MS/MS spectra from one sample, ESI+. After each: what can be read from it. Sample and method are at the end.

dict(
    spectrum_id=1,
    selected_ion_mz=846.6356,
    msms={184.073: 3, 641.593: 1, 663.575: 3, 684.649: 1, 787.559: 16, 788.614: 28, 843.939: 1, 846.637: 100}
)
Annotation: Best ion formula, uncertain: C48H90NNaO7P+. It comes off at 486 s.

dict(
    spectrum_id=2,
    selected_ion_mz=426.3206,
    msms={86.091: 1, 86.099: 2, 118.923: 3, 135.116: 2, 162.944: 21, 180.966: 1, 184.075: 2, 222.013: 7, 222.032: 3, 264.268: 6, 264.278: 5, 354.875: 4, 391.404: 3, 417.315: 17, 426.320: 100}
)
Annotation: Precursor loses C6H10O5 to 264.268. Small ions: 135.116 C10H15+. It comes off at 472 s.

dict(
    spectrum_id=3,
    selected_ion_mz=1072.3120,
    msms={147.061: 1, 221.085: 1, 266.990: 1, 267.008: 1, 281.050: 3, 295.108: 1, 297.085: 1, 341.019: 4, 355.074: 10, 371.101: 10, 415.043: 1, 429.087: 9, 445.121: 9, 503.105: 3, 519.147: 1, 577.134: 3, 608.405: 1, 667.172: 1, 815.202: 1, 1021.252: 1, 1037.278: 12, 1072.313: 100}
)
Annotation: Likely siloxane background ion. Confidence 0.95. It comes off at 461 s.

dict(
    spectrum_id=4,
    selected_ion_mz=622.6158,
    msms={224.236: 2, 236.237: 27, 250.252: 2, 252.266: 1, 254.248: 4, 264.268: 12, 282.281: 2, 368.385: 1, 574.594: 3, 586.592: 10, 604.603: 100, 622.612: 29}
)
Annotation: A weak lead: Cer 40:1;O2, C40H79NO3, [M+H]+. Confidence 0.56. It comes off at 513 s.

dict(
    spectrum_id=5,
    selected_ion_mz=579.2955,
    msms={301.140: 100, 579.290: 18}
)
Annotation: Best ion formula, uncertain: C32H44NaO8+. A better scan would help confirm this. Confidence 0.80. It comes off at 478 s.

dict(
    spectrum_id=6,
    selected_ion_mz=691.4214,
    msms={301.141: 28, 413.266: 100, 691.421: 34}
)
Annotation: Best ion formula, uncertain: C40H60NaO8+. A better scan would help confirm this. Confidence 0.79. It comes off at 496 s.

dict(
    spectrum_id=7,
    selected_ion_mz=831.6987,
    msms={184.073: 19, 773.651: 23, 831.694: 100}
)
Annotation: Likely the lipid SM 42:1;O3 (C47H95N2O7P, [M+H]+). A better scan would help confirm this. Confidence 0.71. It comes off at 458 s.

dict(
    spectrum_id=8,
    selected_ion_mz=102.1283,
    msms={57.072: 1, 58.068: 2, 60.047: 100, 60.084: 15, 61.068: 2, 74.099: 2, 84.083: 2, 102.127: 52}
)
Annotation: Best ion formula, uncertain: C6H16N+. It comes off at 479 s.

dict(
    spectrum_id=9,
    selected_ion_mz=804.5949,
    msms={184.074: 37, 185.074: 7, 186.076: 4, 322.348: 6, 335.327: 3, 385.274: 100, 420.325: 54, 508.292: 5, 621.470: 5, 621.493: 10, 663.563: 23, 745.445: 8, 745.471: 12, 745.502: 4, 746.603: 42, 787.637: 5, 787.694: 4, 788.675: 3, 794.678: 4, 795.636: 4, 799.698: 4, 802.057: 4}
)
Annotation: Best ion formula, uncertain: C47H83NO7P+. This spectrum alone may not be enough to confirm it. Confidence 0.68. It comes off at 468 s.

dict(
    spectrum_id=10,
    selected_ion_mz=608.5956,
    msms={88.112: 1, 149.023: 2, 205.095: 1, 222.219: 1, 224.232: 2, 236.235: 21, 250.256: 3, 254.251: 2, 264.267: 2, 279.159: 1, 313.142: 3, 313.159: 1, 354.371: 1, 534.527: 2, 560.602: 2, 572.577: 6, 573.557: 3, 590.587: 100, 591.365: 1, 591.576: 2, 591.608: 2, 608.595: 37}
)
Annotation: Candidate ion formulas, none certain: C39H78NO3+ (50% of fragment height). The first would be C39H77NO3 as [M+H]+. Precursor loses H2O to 590.587. It comes off at 501 s.

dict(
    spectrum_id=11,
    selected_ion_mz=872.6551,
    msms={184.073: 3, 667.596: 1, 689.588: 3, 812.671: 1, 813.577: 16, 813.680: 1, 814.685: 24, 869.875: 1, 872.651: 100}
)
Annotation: Ion formula C50H92NNaO7P+; adduct and structure open. It comes off at 483 s.

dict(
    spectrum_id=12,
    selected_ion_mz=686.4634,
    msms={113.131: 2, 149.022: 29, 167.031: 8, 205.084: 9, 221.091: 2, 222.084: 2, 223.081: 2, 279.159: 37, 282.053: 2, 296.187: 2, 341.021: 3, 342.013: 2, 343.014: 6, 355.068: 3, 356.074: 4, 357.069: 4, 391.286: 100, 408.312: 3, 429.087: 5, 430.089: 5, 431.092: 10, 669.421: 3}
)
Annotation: Best ion formula, uncertain: C40H64NO8+. Another ion of the same compound would help confirm this. Confidence 0.59. It comes off at 496 s.

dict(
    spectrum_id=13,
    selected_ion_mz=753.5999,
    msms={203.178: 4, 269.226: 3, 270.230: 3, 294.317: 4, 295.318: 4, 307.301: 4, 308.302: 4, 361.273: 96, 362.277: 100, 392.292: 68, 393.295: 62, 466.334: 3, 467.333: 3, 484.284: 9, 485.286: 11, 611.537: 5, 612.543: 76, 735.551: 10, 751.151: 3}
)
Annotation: Candidate ion formulas, none certain: C43H81N2O8+ (80% of fragment height). It comes off at 443 s.

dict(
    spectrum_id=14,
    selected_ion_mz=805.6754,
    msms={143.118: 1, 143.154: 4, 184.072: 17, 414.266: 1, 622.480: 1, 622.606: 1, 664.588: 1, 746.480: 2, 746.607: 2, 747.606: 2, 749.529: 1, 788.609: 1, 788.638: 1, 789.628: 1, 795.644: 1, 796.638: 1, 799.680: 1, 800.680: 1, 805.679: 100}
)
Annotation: A weak lead: SM 40:0;O3, C45H93N2O7P, [M+H]+. A better scan would help confirm this. Confidence 0.66. It comes off at 455 s.

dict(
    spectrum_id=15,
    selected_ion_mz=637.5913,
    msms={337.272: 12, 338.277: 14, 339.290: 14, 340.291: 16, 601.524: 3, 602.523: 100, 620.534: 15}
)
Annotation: Best ion formula, uncertain: C39H77N2O4+. Some main peaks are unassigned, so the spectrum may be mixed. It comes off at 465 s.

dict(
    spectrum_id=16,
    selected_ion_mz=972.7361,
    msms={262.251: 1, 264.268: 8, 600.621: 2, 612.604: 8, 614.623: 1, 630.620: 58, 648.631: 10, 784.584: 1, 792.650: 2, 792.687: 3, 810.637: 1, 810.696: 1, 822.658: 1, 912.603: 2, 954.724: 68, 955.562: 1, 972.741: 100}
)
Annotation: A weak lead: Hex2Cer 42:2;O2, C54H101NO13, [M+H]+. Confidence 0.57. It comes off at 463 s.

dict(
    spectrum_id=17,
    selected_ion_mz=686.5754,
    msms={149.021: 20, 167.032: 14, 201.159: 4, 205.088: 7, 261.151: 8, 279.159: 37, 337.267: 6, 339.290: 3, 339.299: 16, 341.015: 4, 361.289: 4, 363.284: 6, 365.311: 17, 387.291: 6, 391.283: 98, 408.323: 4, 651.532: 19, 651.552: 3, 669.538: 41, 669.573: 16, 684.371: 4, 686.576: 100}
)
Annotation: Best ion formula, uncertain: C43H76NO5+. It comes off at 466 s.

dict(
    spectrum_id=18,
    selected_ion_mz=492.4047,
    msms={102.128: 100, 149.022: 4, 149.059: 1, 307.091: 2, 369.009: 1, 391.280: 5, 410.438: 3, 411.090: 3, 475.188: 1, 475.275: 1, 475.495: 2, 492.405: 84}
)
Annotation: Best ion formula, uncertain: C30H54NO4+. Confidence 0.81. It comes off at 500 s.

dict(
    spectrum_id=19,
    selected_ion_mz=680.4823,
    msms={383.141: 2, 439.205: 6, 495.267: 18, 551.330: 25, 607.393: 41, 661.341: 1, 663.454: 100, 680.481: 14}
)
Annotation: [M+NH4]+ of C42H63O4P; best candidate, uncertain: Tris(2,4-di-tert-butylphenyl)phosphate, CC(C)(C)c1ccc(OP(=O)(Oc2ccc(C(C)(C)C)cc2C(C)(C)C)Oc2ccc(C(C)(C)C)cc2C(C)(C)C)c(C(C)(C)C)c1. Class: Organic phosphoric acids and derivatives. Confidence 0.58. It comes off at 457 s.
Chance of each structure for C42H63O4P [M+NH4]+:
- Tris(2,4-di-tert-butylphenyl)phosphate, CC(C)(C)c1ccc(OP(=O)(Oc2ccc(C(C)(C)C)cc2C(C)(C)C)Oc2ccc(C(C)(C)C)cc2C(C)(C)C)c(C(C)(C)C)c1 0.58
- tris(3,5-ditert-butylphenyl) phosphate, CC(C)(C)c1cc(OP(=O)(Oc2cc(C(C)(C)C)cc(C(C)(C)C)c2)Oc2cc(C(C)(C)C)cc(C(C)(C)C)c2)cc(C(C)(C)C)c1 0.04
- not listed 0.38

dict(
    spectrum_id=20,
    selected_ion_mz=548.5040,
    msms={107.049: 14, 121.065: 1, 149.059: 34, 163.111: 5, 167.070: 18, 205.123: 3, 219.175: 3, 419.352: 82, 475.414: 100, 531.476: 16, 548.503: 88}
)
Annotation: Likely Irganox 1076, CCCCCCCCCCCCCCCCCCOC(=O)CCc1cc(C(C)(C)C)c(O)c(C(C)(C)C)c1 or a close isomer (C35H62O3, [M+NH4]+). Class: Fatty Acyls. Confidence 0.77. It comes off at 492 s.
Chance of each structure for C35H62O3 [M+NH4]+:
- Irganox 1076, CCCCCCCCCCCCCCCCCCOC(=O)CCc1cc(C(C)(C)C)c(O)c(C(C)(C)C)c1 0.77
- octadecyl 3-(2,3-ditert-butyl-4-hydroxyphenyl)propanoate, CCCCCCCCCCCCCCCCCCOC(=O)CCc1ccc(O)c(C(C)(C)C)c1C(C)(C)C 0.03
- not listed 0.20

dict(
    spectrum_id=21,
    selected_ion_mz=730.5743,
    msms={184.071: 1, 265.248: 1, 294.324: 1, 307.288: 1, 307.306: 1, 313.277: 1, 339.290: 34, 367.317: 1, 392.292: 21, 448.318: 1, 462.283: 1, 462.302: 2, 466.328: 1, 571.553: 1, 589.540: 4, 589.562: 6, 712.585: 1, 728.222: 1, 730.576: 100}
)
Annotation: A weak lead: PE O-36:2, C41H80NO7P, [M+H]+. Confidence 0.54. It comes off at 468 s.

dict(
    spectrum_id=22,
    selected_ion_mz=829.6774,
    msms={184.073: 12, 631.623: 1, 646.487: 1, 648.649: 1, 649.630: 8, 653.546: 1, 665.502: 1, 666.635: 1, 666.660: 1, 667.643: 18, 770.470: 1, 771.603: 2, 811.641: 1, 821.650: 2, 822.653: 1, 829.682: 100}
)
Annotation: A weak lead: SM 42:2;O3, C47H93N2O7P, [M+H]+. Confidence 0.62. It comes off at 461 s.

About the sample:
Organism or sample type: Homo sapiens
Sample metadata: time: baseline; treatment: subcutaneous leptin; method: positive mode QTOF; material: serum; clinical group: fatty liver disease (NAFLD)
Data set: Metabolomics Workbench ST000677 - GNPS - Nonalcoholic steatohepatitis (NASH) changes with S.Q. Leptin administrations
Keywords: Metabolomics Workbench, ST000677, MS analysis
MassIVE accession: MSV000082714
